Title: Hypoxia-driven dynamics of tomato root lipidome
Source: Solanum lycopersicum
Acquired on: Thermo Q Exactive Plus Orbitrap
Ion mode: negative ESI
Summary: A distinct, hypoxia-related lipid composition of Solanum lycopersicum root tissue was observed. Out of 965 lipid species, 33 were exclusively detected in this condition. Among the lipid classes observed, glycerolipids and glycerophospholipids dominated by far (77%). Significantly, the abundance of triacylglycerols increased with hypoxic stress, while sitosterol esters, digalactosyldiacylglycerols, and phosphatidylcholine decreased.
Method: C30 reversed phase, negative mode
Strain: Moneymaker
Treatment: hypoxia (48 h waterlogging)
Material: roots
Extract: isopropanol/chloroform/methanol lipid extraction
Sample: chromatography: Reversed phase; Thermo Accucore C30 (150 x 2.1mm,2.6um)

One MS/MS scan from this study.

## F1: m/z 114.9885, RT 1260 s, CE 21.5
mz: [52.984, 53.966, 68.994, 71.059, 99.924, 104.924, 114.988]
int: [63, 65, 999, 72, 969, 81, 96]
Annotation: Likely inorganic or metal-containing ion. A better scan would help confirm this. (p = 0.78) The spectrum may be mixed.
